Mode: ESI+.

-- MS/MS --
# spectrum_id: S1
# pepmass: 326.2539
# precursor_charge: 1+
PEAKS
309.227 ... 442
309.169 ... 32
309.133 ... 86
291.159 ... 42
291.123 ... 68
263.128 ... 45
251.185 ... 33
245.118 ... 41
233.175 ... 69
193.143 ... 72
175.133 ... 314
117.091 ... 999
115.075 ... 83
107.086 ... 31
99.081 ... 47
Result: [M+NH4]+ of C15H32O6; a weak lead is PPG (5), CC(O)COC(C)COC(C)COC(C)COC(C)CO or something close to it. Likely class: Organooxygen compounds. Confidence 0.55. RT 5.6 min.
Possible structures for C15H32O6 [M+NH4]+ (probability): PPG (5), CC(O)COC(C)COC(C)COC(C)COC(C)CO: 0.32 | OCCCOCCCOCCCOCCCOCCCO: 0.22 | CC(O)COCC(C)OCC(C)OCC(C)OCC(C)O (in silico): 0.06 | CC(O)COC(C)COCC(C)OCC(C)OCC(C)O: 0.04 | CC(O)COCC(C)OC(C)COCC(C)OC(C)CO: 0.03 | not listed: 0.33
Peaks: 309.227 C15H33O6+ loss of NH3 | 233.175 C12H25O4+ loss of C3H11NO2 | 193.143 C9H21O4+ | 175.133 C9H19O3+ | 117.091 C6H13O2+ | 115.075 C6H11O2+ | 99.081 C6H11O+

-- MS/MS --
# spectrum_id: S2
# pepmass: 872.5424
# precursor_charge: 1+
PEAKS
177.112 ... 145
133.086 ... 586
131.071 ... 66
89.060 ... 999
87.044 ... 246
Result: Likely OCCOCCOCCOCCOCCOCCOCCOCCOCCOCCOCCOCCOCCOCCOCCOCCOCCOCCOCCO (C38H78O20, [M+NH4]+). Likely class: Organooxygen compounds. Confidence 0.73. RT 5.4 min.
Possible structures for C38H78O20 [M+NH4]+ (probability): OCCOCCOCCOCCOCCOCCOCCOCCOCCOCCOCCOCCOCCOCCOCCOCCOCCOCCOCCO: 0.73 | not listed: 0.27
Peaks: 177.112 C8H17O4+ | 133.086 C6H13O3+ | 131.071 C6H11O3+ | 89.060 C4H9O2+ | 87.044 C4H7O2+

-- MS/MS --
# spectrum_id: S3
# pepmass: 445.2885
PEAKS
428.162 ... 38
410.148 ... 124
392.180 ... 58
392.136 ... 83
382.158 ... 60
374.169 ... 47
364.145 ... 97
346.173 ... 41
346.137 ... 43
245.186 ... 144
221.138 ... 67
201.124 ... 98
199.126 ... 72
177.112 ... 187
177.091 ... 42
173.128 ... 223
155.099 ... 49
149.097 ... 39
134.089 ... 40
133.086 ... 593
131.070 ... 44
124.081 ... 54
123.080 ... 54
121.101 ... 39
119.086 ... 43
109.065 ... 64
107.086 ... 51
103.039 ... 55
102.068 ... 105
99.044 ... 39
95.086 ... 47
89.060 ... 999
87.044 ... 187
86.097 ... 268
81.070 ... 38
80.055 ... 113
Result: Small ions: 173.128 C8H17N2O2+, 133.086 C6H13O3+, 123.080 C8H11O+, 109.065 C7H9O+, 107.086 C8H11+, 103.039 C4H7O3+, 89.060 C4H9O2+, 87.044 C4H7O2+, 86.097 C5H12N+. RT 5.4 min.

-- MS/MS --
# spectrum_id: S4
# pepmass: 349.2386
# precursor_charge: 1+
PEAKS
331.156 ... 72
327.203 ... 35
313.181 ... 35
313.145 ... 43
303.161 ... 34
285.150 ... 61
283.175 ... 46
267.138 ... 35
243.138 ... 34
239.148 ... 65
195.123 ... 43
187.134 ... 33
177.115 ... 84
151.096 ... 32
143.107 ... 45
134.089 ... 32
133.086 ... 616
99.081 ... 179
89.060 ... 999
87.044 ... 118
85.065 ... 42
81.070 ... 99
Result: Ion formula probably C21H33O4+. Confidence 0.72. RT 5.7 min.
Peaks: 143.107 C8H15O2+ | 99.081 C6H11O+ | 87.044 C4H7O2+ | 85.065 C5H9O+ | 81.070 C6H9+

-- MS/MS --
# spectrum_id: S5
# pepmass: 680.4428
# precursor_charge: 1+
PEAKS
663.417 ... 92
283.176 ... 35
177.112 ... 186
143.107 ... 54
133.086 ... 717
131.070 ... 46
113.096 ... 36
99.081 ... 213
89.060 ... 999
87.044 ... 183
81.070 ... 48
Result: [M+NH4]+ of C30H62O15; a weak lead is OCCOCCOCCOCCOCCOCCOCCCCOCCOCCOCCOCCOCCOCCOCCO or something close to it. Likely class: Organooxygen compounds. Confidence 0.52. RT 5.6 min.
Possible structures for C30H62O15 [M+NH4]+ (probability): CCOCCOCCOCCOCCOCCOCCOCCOCCOCCOCCOCCOCCOCCOCCO: 0.30 | OCCOCCOCCOCCOCCOCCOCCCCOCCOCCOCCOCCOCCOCCOCCO: 0.17 | not listed: 0.53
Peaks: 663.417 C30H63O15+ loss of NH3 | 177.112 C8H17O4+ | 143.107 C8H15O2+ | 133.086 C6H13O3+ | 131.070 C6H11O3+ | 99.081 C6H11O+ | 89.060 C4H9O2+ | 87.044 C4H7O2+ | 81.070 C6H9+

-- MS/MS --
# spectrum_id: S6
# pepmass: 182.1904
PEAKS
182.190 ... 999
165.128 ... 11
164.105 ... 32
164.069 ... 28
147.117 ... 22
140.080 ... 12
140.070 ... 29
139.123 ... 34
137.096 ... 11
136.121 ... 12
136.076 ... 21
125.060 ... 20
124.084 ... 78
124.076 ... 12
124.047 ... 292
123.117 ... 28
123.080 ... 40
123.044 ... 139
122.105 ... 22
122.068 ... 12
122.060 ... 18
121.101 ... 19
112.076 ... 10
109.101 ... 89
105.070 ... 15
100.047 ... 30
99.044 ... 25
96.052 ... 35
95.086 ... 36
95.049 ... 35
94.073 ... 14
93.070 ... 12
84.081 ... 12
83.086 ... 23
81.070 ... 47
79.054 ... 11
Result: Ion formula probably C12H24N+. This scan alone may not settle the call. RT 5.5 min.

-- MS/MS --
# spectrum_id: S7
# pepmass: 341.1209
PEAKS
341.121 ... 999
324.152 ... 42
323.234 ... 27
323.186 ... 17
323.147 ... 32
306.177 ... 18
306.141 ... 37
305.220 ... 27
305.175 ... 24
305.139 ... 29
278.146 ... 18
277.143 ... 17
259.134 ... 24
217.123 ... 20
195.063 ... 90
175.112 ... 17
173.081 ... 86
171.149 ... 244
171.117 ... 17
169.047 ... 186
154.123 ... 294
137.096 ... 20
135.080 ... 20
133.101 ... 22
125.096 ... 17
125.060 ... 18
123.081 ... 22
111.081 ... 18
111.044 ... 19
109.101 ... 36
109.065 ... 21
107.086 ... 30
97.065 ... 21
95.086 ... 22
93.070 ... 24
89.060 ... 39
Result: The ion is C14H22NaO8+. RT 5.6 min.

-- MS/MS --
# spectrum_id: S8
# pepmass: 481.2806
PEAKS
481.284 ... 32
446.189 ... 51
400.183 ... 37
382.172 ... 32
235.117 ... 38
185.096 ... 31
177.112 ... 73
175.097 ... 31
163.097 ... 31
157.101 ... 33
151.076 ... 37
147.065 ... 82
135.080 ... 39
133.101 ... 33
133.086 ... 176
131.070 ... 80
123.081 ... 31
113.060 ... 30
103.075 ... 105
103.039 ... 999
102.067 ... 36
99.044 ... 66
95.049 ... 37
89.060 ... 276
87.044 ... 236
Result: Small ions: 147.065 C6H11O4+, 133.086 C6H13O3+, 131.070 C6H11O3+, 103.075 C5H11O2+, 103.039 C4H7O3+, 99.044 C5H7O2+, 89.060 C4H9O2+, 87.044 C4H7O2+. Tentative formulas, best first: C26H41O8+ (score 0.41, explains 87%). RT 5.6 min.

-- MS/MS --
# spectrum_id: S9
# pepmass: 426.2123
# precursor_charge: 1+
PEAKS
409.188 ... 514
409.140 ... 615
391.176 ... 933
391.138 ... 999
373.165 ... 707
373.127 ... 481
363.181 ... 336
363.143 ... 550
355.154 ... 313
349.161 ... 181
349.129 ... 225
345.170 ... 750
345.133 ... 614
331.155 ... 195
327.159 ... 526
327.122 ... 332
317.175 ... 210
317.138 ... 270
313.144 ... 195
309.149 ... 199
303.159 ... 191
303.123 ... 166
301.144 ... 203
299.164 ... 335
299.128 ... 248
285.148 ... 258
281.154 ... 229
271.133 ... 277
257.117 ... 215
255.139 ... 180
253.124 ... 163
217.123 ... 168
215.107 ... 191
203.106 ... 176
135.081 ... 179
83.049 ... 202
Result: Likely formula C21H28O8 ([M+NH4]+, ion C21H32NO8+). Confidence 0.95. RT 5.5 min.
Peaks: 391.176 C21H27O7+ loss of H2O + NH3 | 373.165 C21H25O6+ loss of 2 H2O + NH3 | 363.181 C20H27O6+ loss of CH5NO2 | 363.143 C19H23O7+ loss of C2H9NO | 355.154 C21H23O5+ loss of H9NO3 | 349.129 C18H21O7+ loss of C3H11NO | 345.170 C20H25O5+ loss of CH7NO3 | 345.133 C19H21O6+ loss of C2H11NO2 | 331.155 C19H23O5+ loss of C2H9NO3 | 327.159 C20H23O4+ loss of CH9NO4 | 327.122 C19H19O5+ loss of C2H13NO3 | 317.175 C19H25O4+ | 317.138 C18H21O5+ | 313.144 C19H21O4+ | 309.149 C20H21O3+ | 303.159 C18H23O4+ | 301.144 C18H21O4+ | 299.164 C19H23O3+ | 299.128 C18H19O4+ | 285.148 C18H21O3+ | 281.154 C19H21O2+ | 217.123 C14H17O2+ | 215.107 C14H15O2+ | 203.106 C13H15O2+ | 135.081 C9H11O+ | 83.049 C5H7O+

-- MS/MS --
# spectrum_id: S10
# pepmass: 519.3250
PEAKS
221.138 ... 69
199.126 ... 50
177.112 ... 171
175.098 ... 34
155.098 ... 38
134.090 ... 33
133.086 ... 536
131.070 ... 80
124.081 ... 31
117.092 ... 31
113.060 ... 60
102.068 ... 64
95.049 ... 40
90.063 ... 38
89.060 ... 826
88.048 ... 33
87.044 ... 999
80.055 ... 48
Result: Small ions: 133.086 C6H13O3+, 131.070 C6H11O3+, 113.060 C6H9O2+, 89.060 C4H9O2+, 87.044 C4H7O2+. RT 5.4 min.

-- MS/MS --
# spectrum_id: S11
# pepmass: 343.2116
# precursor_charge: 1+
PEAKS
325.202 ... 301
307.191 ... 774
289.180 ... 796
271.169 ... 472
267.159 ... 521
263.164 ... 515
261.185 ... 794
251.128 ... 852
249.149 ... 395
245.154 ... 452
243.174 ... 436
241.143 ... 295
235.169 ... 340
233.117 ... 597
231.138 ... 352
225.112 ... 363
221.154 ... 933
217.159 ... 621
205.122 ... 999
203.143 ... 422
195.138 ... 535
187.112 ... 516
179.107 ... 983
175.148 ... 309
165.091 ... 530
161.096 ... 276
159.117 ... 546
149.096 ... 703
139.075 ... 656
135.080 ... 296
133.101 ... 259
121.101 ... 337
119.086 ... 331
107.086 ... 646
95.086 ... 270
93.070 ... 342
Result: Likely formula C18H30O6 ([M+H]+, ion C18H31O6+). Confidence 0.91. RT 5.6 min.
Peaks: 325.202 C18H29O5+ loss of H2O | 307.191 C18H27O4+ loss of 2 H2O | 289.180 C18H25O3+ loss of 3 H2O | 271.169 C18H23O2+ loss of H8O4 | 267.159 C15H23O4+ loss of C3H8O2 | 263.164 C16H23O3+ loss of C2H8O3 | 261.185 C17H25O2+ loss of CH6O4 | 249.149 C15H21O3+ loss of C3H10O3 | 245.154 C16H21O2+ loss of C2H10O4 | 243.174 C17H23O+ | 241.143 C13H21O4+ | 235.169 C15H23O2+ | 231.138 C15H19O2+ | 225.112 C12H17O4+ | 221.154 C14H21O2+ | 217.159 C15H21O+ | 195.138 C12H19O2+ | 187.112 C13H15O+ | 179.107 C11H15O2+ | 175.148 C13H19+ | 165.091 C10H13O2+ | 161.096 C11H13O+ | 159.117 C12H15+ | 149.096 C10H13O+ | 139.075 C8H11O2+ | 135.080 C9H11O+ | 133.101 C10H13+ | 121.101 C9H13+ | 119.086 C9H11+ | 107.086 C8H11+ | 95.086 C7H11+ | 93.070 C7H9+

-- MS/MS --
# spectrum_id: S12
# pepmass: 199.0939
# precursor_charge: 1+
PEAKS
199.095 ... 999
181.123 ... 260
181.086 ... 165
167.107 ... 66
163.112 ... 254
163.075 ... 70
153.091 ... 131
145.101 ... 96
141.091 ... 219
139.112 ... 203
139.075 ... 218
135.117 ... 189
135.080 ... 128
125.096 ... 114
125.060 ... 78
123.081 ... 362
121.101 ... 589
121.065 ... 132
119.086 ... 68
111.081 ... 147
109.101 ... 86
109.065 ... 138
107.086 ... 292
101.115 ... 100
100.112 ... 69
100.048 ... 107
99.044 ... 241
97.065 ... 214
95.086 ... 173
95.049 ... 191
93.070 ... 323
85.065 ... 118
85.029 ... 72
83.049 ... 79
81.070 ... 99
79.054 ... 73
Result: Ion formula probably C8H16NaO4+. Confidence 0.75. RT 5.4 min.
Peaks: 199.095 C8H16NaO4+ (precursor) | 141.091 C8H13O2+ loss of H3NaO2 | 139.075 C8H11O2+ loss of H5NaO2 | 125.096 C8H13O+ loss of H3NaO3 | 125.060 C7H9O2+ loss of CH7NaO2 | 123.081 C8H11O+ loss of H5NaO3 | 121.065 C8H9O+ loss of H7NaO3 | 111.081 C7H11O+ loss of CH5NaO3 | 109.065 C7H9O+ loss of CH7NaO3 | 107.086 C8H11+ loss of H5NaO4 | 99.044 C5H7O2+ | 97.065 C6H9O+ | 95.086 C7H11+ | 95.049 C6H7O+ | 93.070 C7H9+ | 85.065 C5H9O+ | 85.029 C4H5O2+ | 83.049 C5H7O+ | 81.070 C6H9+ | 79.054 C6H7+

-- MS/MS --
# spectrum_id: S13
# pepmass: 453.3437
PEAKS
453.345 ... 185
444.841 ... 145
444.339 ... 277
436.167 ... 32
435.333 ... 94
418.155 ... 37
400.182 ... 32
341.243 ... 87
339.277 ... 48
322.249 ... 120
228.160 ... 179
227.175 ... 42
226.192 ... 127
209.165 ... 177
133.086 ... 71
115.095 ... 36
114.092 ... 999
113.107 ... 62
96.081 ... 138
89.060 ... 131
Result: [M+H]+ of C24H44N4O4; best candidate, uncertain: O=C1CCCCCNC(=O)CCCCCNC(=O)CCCCCNC(=O)CCCCCN1. Confidence 0.54. RT 5.6 min.
Possible structures for C24H44N4O4 [M+H]+ (probability): O=C1CCCCCNC(=O)CCCCCNC(=O)CCCCCNC(=O)CCCCCN1: 0.54 | not listed: 0.46
Peaks: 453.345 C24H45N4O4+ (precursor) | 435.333 C24H43N4O3+ loss of H2O | 341.243 C18H33N2O4+ | 322.249 C18H32N3O2+ | 228.160 C12H22NO3+ | 227.175 C12H23N2O2+ | 226.192 C12H24N3O+ | 209.165 C12H21N2O+ | 114.092 C6H12NO+ | 113.107 C6H13N2+ | 96.081 C6H10N+

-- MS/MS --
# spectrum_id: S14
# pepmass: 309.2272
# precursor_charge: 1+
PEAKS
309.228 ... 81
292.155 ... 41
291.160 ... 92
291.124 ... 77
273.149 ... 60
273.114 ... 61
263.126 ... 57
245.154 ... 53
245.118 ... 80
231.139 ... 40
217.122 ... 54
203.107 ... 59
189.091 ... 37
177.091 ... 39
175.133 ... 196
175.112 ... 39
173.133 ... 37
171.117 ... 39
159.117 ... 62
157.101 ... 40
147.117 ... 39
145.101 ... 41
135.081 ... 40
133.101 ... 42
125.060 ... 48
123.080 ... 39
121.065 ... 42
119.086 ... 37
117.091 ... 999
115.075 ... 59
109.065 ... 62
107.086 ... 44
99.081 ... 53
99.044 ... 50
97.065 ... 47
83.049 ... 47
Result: Ion formula probably C15H33O6+. Confidence 0.66. RT 5.4 min.
Possible structures for C15H32O6 [M+H]+ (probability): PPG (5), CC(O)COC(C)COC(C)COC(C)COC(C)CO: 0.18 | CC(O)COC(C)COCC(C)OCC(C)OCC(C)O: 0.05 | not listed: 0.77
Peaks: 309.228 C15H33O6+ (precursor) | 175.133 C9H19O3+ | 159.117 C12H15+ | 157.101 C12H13+ | 145.101 C11H13+ | 135.081 C9H11O+ | 133.101 C10H13+ | 125.060 C7H9O2+ | 121.065 C8H9O+ | 117.091 C6H13O2+ | 115.075 C6H11O2+ | 109.065 C7H9O+ | 107.086 C8H11+ | 99.081 C6H11O+ | 99.044 C5H7O2+ | 97.065 C6H9O+ | 83.049 C5H7O+

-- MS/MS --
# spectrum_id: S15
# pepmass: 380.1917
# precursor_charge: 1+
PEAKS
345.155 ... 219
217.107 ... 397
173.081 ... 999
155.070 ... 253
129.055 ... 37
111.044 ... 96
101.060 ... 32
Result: Likely O=C(O)CCCCC(=O)OCCOCCOC(=O)CCCCC(=O)O (C16H26O9, [M+NH4]+). Likely class: Carboxylic acids and derivatives. Confidence 0.79. RT 5.7 min.
Possible structures for C16H26O9 [M+NH4]+ (probability): O=C(O)CCCCC(=O)OCCOCCOC(=O)CCCCC(=O)O: 0.79 | not listed: 0.21
Peaks: 345.155 C16H25O8+ loss of H2O + NH3 | 217.107 C10H17O5+ | 173.081 C8H13O4+ | 155.070 C8H11O3+ | 111.044 C6H7O2+

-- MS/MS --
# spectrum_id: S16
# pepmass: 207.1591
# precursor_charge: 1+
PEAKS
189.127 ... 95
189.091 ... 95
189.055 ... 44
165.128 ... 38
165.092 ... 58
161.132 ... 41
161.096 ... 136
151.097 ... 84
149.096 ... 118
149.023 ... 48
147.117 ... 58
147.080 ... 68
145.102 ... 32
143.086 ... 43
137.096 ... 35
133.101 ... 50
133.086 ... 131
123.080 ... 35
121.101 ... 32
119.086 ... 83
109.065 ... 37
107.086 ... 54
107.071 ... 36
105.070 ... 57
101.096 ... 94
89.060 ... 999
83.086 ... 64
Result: [M+H]+ of C10H22O4; a weak lead is Triethylene glycol monobutyl ether, CCCCOCCOCCOCCO or something close to it. Likely class: Organooxygen compounds. Confidence 0.63. RT 5.5 min.
Peaks: 151.097 C6H15O4+ loss of C4H8 | 133.086 C6H13O3+ loss of C4H10O | 119.086 C9H11+ loss of CH12O4 | 107.086 C8H11+ | 105.070 C8H9+ | 101.096 C6H13O+ | 89.060 C4H9O2+ | 83.086 C6H11+

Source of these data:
Source given for the study: environmental samples
MS platform: Q Exactive
Study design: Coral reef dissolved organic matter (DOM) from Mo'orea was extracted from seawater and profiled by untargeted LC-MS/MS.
Method: Q Exactive LC-MS/MS, PPL extract
Setting: coral reef, Mo'orea
Material: seawater DOM (PPL extract)
Dataset: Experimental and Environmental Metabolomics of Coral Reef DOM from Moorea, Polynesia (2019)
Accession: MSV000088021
